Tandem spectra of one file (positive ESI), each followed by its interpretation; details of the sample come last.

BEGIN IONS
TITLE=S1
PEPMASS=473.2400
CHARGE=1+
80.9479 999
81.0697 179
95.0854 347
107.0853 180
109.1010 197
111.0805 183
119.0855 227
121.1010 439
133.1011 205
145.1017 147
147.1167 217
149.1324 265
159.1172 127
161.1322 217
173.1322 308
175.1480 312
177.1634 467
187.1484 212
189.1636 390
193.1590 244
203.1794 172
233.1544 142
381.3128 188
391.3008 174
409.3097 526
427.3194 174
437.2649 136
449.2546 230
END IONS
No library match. No confident formula. Losses from the precursor: HCl to 437.2649. Small ions: 173.1322 C13H17+, 161.1322 C12H17+, 159.1172 C12H15+, 149.1324 C11H17+, 147.1167 C11H15+, 133.1011 C10H13+, 121.1010 C9H13+, 119.0855 C9H11+, 111.0805 C7H11O+, 109.1010 C8H13+, 107.0853 C8H11+, 95.0854 C7H11+, 81.0697 C6H9+. Eluted at 347 s.

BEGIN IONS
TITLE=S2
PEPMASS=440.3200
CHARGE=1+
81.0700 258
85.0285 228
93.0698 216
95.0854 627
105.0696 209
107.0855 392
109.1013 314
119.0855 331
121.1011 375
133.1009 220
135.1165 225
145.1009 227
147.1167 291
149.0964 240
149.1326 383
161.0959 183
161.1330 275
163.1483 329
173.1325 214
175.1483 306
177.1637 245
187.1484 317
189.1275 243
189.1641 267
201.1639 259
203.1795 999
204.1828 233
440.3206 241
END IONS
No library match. Candidate ion formulas, none certain: C25H46NO3S+ (score 0.18, explains 91%); C21H46NO8+ (score 0.14, explains 91%). Small ions: 173.1325 C13H17+, 163.1483 C12H19+, 149.1326 C11H17+, 149.0964 C10H13O+, 147.1167 C11H15+, 145.1009 C11H13+, 135.1165 C10H15+, 133.1009 C10H13+, 121.1011 C9H13+, 119.0855 C9H11+, 109.1013 C8H13+, 107.0855 C8H11+, 105.0696 C8H9+, 95.0854 C7H11+, 93.0698 C7H9+, 85.0285 C4H5O2+, 81.0700 C6H9+. Eluted at 336 s.

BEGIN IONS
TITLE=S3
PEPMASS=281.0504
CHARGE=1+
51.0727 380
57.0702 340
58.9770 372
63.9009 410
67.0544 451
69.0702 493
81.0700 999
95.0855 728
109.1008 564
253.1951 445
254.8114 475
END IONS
Likely siloxane background ion. This scan alone may not settle the call. Eluted at 354 s.

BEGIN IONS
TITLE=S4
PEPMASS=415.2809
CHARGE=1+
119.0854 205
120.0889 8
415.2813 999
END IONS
Ion C24H40NaO4+, likely [M+Na]+ of C24H40O4; structure open. Eluted at 345 s.
Candidates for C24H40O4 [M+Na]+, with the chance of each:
  0.10 Deoxycholic acid, CC(CCC(=O)O)C1CCC2C3CCC4CC(O)CCC4(C)C3CC(O)C12C
  0.05 CCCCC(C)CC(O)C=CC1C(O)CC2C=C(CCCCC(=O)OC)CC21
  0.05 Hyodeoxycholic acid, CC(CCC(=O)O)C1CCC2C3CC(O)C4CC(O)CCC4(C)C3CCC12C
  0.03 ChenoDeoxyCholic acid, CC(CCC(=O)O)C1CCC2C3C(O)CC4CC(O)CCC4(C)C3CCC12C
  0.03 COC(=O)CC(C)C1CCC2C3C(O)CC4CC(O)CCC4(C)C3CCC12C
  0.74 something else
Assigned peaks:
  m/z 415.2813 C24H40NaO4+ precursor
  m/z 119.0854 C9H11+

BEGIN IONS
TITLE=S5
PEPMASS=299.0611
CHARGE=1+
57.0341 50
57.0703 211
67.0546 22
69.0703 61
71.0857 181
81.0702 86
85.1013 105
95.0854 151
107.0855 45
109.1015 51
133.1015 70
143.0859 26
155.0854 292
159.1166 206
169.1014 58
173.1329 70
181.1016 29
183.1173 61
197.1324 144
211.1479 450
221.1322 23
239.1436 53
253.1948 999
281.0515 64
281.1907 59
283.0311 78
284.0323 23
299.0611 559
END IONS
Likely metal adduct ion. This scan alone may not settle the call. Eluted at 354 s.

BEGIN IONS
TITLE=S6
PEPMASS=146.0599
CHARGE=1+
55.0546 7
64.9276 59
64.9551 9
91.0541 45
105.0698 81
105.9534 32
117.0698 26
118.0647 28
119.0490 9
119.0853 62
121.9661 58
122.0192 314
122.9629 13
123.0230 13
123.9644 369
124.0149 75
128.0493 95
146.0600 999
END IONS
The ion is C9H8NO+. Eluted at 339 s.

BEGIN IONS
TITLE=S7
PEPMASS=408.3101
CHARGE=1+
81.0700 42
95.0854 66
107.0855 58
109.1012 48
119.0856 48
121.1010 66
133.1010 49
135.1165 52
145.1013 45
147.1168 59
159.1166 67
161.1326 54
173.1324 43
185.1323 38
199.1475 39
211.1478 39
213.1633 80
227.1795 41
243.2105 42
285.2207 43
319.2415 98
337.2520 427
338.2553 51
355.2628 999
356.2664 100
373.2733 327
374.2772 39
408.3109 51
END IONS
[M+NH4]+ of C24H38O4; a weak lead is 7alpha-hydroxy-3-oxo-5beta-cholan-24-oate, CC(CCC(=O)O)C1CCC2C3C(O)CC4CC(=O)CCC4(C)C3CCC12C or something close to it. Class: Steroids and steroid derivatives. Eluted at 349 s.
Candidates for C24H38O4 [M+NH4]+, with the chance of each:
  0.30 Apocholic acid, CC(CCC(=O)O)C1CCC2=C3CCC4CC(O)CCC4(C)C3CC(O)C21C
  0.12 7alpha-hydroxy-3-oxo-5beta-cholan-24-oate, CC(CCC(=O)O)C1CCC2C3C(O)CC4CC(=O)CCC4(C)C3CCC12C
  0.58 something else
Assigned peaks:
  m/z 408.3109 C24H42NO4+ precursor
  m/z 373.2733 C24H37O3+
  m/z 355.2628 C24H35O2+
  m/z 337.2520 C24H33O+
  m/z 319.2415 C24H31+
  m/z 243.2105 C18H27+
  m/z 213.1633 C16H21+
  m/z 173.1324 C13H17+
  m/z 161.1326 C12H17+
  m/z 159.1166 C12H15+
  m/z 147.1168 C11H15+
  m/z 145.1013 C11H13+
  m/z 135.1165 C10H15+
  m/z 133.1010 C10H13+
  m/z 121.1010 C9H13+
  m/z 119.0856 C9H11+
  m/z 109.1012 C8H13+
  m/z 107.0855 C8H11+
  m/z 95.0854 C7H11+
  m/z 81.0700 C6H9+

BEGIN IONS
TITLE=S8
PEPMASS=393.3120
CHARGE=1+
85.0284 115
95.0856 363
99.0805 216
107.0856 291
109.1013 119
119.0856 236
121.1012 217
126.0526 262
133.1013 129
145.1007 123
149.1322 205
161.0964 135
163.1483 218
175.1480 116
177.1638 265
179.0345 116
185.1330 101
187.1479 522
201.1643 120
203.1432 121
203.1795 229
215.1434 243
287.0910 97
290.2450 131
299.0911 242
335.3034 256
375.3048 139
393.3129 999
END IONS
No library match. Candidate ion formulas, none certain: C21H46O4P+ (score 0.82, explains 80%). If right, neutral C21H45O4P, [M+H]+. Under C21H46O4P+: fragments: 203.1795 C15H23+, 201.1643 C15H21+, 187.1479 C14H19+, 177.1638 C13H21+, 175.1480 C13H19+, 163.1483 C12H19+, 149.1322 C11H17+, 145.1007 C11H13+, 133.1013 C10H13+, 121.1012 C9H13+, 119.0856 C9H11+, 109.1013 C8H13+, 107.0856 C8H11+, 99.0805 C6H11O+, 95.0856 C7H11+. Eluted at 335 s.

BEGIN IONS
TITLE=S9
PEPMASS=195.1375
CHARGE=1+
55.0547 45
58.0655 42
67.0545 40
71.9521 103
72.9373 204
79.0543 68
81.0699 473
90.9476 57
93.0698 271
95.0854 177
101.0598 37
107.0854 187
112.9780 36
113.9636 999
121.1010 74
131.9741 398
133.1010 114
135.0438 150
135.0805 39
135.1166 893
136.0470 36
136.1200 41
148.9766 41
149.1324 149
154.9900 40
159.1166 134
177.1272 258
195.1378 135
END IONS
Ion C12H19O2+, likely [M+H]+ of C12H18O2; structure open. Class: Lactones. Eluted at 346 s.
Assigned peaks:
  m/z 195.1378 C12H19O2+ precursor
  m/z 177.1272 C12H17O+
  m/z 159.1166 C12H15+
  m/z 149.1324 C11H17+
  m/z 135.1166 C10H15+
  m/z 133.1010 C10H13+
  m/z 121.1010 C9H13+
  m/z 107.0854 C8H11+
  m/z 95.0854 C7H11+
  m/z 93.0698 C7H9+
  m/z 81.0699 C6H9+
  m/z 79.0543 C6H7+
  m/z 67.0545 C5H7+
  m/z 55.0547 C4H7+

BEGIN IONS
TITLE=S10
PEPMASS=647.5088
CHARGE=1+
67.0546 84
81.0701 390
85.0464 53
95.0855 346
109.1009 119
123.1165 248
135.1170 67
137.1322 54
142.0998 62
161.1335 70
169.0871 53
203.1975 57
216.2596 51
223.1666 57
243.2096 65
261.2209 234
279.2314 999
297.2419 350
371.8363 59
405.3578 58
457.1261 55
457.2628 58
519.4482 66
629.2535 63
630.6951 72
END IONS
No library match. No confident formula. Small ions: 137.1322 C10H17+, 135.1170 C10H15+, 123.1165 C9H15+, 109.1009 C8H13+, 95.0855 C7H11+, 81.0701 C6H9+, 67.0546 C5H7+. Eluted at 352 s.

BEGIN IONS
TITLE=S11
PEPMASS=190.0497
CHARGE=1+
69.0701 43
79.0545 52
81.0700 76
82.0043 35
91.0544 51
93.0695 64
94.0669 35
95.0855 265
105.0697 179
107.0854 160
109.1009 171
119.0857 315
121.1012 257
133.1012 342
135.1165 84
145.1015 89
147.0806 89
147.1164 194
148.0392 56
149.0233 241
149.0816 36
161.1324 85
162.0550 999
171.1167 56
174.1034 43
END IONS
[M+H]+ of C10H7NO3; best candidate, uncertain: Kynurenic acid, O=C(O)c1cc(=O)c2ccccc2[nH]1. Eluted at 339 s.

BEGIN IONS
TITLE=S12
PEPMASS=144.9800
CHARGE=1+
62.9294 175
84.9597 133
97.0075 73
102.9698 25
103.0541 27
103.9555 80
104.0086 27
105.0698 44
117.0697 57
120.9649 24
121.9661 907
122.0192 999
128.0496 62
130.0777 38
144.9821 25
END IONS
Likely inorganic or metal-containing ion. Eluted at 338 s.

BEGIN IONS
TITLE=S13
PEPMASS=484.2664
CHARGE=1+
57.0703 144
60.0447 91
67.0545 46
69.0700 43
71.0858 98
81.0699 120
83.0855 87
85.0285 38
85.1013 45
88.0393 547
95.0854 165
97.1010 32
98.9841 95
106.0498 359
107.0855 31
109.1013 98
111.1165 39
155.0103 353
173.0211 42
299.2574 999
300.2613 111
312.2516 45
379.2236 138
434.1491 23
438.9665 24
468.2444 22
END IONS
A weak lead: LPS 15:0, C21H42NO9P, [M+H]+. Eluted at 344 s.
Assigned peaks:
  m/z 379.2236 C18H36O6P+
  m/z 299.2574 C18H35O3+
  m/z 173.0211 C3H10O6P+
  m/z 155.0103 C3H8O5P+
  m/z 109.1013 C8H13+
  m/z 106.0498 C3H8NO3+
  m/z 98.9841 H4O4P+
  m/z 95.0854 C7H11+
  m/z 88.0393 C3H6NO2+
  m/z 85.1013 C6H13+
  m/z 83.0855 C6H11+
  m/z 81.0699 C6H9+
  m/z 71.0858 C5H11+
  m/z 69.0700 C5H9+
  m/z 67.0545 C5H7+
  m/z 60.0447 C2H6NO+
  m/z 57.0703 C4H9+

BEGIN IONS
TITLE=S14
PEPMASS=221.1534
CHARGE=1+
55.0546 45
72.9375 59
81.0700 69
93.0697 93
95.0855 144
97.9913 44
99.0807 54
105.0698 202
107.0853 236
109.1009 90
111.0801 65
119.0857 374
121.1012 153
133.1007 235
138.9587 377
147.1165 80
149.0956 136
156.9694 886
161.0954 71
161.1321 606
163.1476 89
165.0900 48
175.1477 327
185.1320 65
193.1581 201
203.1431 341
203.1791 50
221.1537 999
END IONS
Ion C14H21O2+, likely [M+H]+ of C14H20O2; structure open. Eluted at 341 s.
Assigned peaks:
  m/z 221.1537 C14H21O2+ precursor
  m/z 203.1431 C14H19O+
  m/z 193.1581 C13H21O+
  m/z 185.1320 C14H17+
  m/z 175.1477 C13H19+
  m/z 165.0900 C10H13O2+
  m/z 163.1476 C12H19+
  m/z 161.1321 C12H17+
  m/z 161.0954 C11H13O+
  m/z 149.0956 C10H13O+
  m/z 147.1165 C11H15+
  m/z 133.1007 C10H13+
  m/z 121.1012 C9H13+
  m/z 119.0857 C9H11+
  m/z 111.0801 C7H11O+
  m/z 109.1009 C8H13+
  m/z 107.0853 C8H11+
  m/z 105.0698 C8H9+
  m/z 99.0807 C6H11O+
  m/z 95.0855 C7H11+
  m/z 93.0697 C7H9+
  m/z 81.0700 C6H9+
  m/z 55.0546 C4H7+

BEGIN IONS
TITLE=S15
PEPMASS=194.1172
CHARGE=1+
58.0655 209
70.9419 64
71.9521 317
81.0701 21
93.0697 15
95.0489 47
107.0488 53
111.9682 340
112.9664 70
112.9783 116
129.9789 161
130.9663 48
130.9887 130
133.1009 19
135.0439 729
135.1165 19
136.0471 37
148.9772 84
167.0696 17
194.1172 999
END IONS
Ion C11H16NO2+, likely [M]+ of C11H16NO2; structure open. Eluted at 341 s.

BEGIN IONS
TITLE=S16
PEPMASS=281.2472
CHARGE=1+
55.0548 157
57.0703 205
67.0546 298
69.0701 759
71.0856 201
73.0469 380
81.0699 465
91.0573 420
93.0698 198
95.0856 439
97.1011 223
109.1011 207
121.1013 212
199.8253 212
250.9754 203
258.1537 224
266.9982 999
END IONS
The ion is C18H33O2+. Eluted at 353 s.
Assigned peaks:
  m/z 121.1013 C9H13+
  m/z 109.1011 C8H13+
  m/z 97.1011 C7H13+
  m/z 95.0856 C7H11+
  m/z 93.0698 C7H9+
  m/z 81.0699 C6H9+
  m/z 71.0856 C5H11+
  m/z 69.0701 C5H9+
  m/z 67.0546 C5H7+
  m/z 57.0703 C4H9+
  m/z 55.0548 C4H7+

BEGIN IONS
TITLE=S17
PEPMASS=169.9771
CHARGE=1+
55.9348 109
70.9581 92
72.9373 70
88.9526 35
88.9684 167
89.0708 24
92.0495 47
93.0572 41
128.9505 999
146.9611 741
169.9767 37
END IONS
Likely inorganic or metal-containing ion. Eluted at 344 s.

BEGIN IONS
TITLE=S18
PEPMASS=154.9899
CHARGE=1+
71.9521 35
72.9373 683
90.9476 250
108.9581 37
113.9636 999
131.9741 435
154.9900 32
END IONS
Likely inorganic or metal-containing ion. Eluted at 349 s.

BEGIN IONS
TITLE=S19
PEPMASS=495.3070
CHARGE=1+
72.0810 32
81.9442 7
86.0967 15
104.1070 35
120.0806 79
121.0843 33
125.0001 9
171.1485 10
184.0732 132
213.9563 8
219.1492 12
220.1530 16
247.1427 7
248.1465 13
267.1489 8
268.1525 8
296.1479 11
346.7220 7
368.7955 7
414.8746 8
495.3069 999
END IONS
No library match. No confident formula. Small ions: 120.0806 C8H10N+, 104.1070 C5H14NO+, 86.0967 C5H12N+, 72.0810 C4H10N+. Eluted at 348 s.

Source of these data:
Sample origin: Mus musculus
Mass spectrometer: Q Exactive
Preparation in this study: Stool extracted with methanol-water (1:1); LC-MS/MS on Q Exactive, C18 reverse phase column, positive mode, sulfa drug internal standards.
Latitude and longitude as deposited: 42.06 N, 87.67 W
Material: stool
Strain: C57BL/6N
Time: surgery
Method: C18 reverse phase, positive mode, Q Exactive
Treatment: MV
Sleep: sleep deprivation
Extract: methanol-water (1:1)
Project: ONR Primary - Stool
Accession: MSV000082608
